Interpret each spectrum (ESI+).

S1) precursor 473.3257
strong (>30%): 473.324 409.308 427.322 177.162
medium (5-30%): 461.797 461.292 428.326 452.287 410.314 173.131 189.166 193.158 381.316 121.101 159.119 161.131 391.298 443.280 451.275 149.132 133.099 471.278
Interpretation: Ion C29H45O5+, likely [M+H]+ of C29H44O5; structure open. This scan alone may not settle the call. (p = 0.89). Eluted at 6.4 min.
Assigned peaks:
  121.101 C9H13+
  149.132 C11H17+
  173.131 C13H17+
  193.158 C13H21O+
  381.316 C27H41O+ loss of C2H4O4
  391.298 C28H39O+ loss of CH6O4
  409.308 C28H41O2+ loss of CH2O2 + H2O
  427.322 C28H43O3+ loss of CH2O2
  443.280 C27H39O5+ loss of C2H6
  473.324 C29H45O5+ precursor

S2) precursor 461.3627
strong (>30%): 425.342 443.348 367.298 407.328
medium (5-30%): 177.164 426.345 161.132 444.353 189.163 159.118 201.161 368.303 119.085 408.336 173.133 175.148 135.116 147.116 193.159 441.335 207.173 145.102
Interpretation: Ion C29H49O4+, likely [M+H]+ of C29H48O4; structure open. (p = 0.83). Eluted at 6.5 min.
Assigned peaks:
  119.085 C9H11+
  145.102 C11H13+
  147.116 C11H15+
  161.132 C12H17+
  173.133 C13H17+
  175.148 C13H19+
  177.164 C13H21+
  189.163 C14H21+
  193.159 C13H21O+
  207.173 C14H23O+
  367.298 C26H39O+ loss of C3H10O3
  407.328 C29H43O+ loss of 3 H2O
  425.342 C29H45O2+ loss of 2 H2O

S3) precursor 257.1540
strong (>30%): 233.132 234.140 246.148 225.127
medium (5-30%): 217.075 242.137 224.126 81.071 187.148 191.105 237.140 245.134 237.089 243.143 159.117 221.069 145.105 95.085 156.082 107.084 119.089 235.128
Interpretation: Ion formula probably C17H21O2+. Some main peaks are unassigned, so the spectrum may be mixed. Eluted at 6.5 min.

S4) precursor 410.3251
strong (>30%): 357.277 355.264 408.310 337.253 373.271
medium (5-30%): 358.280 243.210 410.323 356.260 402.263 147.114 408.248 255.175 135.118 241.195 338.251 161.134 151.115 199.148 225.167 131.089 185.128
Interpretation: Ion formula probably C24H44NO4+. Some main peaks are unassigned, so the spectrum may be mixed. Eluted at 6.5 min.

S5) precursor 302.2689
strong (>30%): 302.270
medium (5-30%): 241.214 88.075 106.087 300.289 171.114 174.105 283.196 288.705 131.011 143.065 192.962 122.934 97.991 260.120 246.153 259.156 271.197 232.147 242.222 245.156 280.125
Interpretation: Ion formula probably C17H36NO3+. Eluted at 6.5 min.

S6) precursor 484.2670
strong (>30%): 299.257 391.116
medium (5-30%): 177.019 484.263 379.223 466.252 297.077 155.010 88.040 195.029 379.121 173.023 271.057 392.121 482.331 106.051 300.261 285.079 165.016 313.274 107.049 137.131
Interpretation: Likely the lipid LPS 15:0 (C21H42NO9P, [M+H]+). (p = 0.85). Eluted at 6.5 min.
Assigned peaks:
  88.040 C3H6NO2+
  106.051 C3H8NO3+
  107.049 C7H7O+
  155.010 C3H8O5P+
  177.019 C9H5O4+
  195.029 C9H7O5+
  271.057 C8H16O8P+
  299.257 C18H35O3+ loss of C3H8NO6P
  313.274 C19H37O3+ loss of C2H6NO6P
  379.223 C18H36O6P+ loss of C3H7NO3
  484.263 C21H43NO9P+ precursor

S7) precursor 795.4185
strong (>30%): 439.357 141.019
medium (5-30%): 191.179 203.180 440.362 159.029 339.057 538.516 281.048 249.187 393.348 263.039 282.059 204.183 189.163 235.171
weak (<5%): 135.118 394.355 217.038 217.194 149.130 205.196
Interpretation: [M+H]+ of C41H62O15; a weak lead is Betavulgaroside IV, CC1(C)CCC2(C(=O)O)CCC3(C)C(=CCC4C5(C)CCC(OC6OC(C(=O)O)C(O)C(OC(OCC(=O)O)C(O)C(=O)O)C6O)C(C)(C)C5CCC43C)C2C1 or something close to it. (p = 0.67). Eluted at 6.5 min.
Chance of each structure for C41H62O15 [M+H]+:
  Betavulgaroside IV, CC1(C)CCC2(C(=O)O)CCC3(C)C(=CCC4C5(C)CCC(OC6OC(C(=O)O)C(O)C(OC(OCC(=O)O)C(O)C(=O)O)C6O)C(C)(C)C5CCC43C)C2C1: 67%
  something else: 33%
Assigned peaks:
  135.118 C10H15+
  141.019 C6H5O4+
  159.029 C6H7O5+
  189.163 C14H21+
  191.179 C14H23+
  203.180 C15H23+
  205.196 C15H25+
  217.194 C16H25+
  235.171 C15H23O2+
  249.187 C16H25O2+
  263.039 C9H11O9+
  281.048 C9H13O10+
  339.057 C11H15O12+
  393.348 C29H45+
  439.357 C30H47O2+

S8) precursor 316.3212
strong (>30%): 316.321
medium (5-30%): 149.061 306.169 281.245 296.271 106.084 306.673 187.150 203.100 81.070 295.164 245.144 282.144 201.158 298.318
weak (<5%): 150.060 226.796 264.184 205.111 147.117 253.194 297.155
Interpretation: Ion formula probably C19H42NO2+. Eluted at 6.5 min.

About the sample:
Organism or sample type: Mus musculus
Instrument: Bruker impact HD (Q-TOF)
Material: cecum
Time: embryonic day 17.5
Data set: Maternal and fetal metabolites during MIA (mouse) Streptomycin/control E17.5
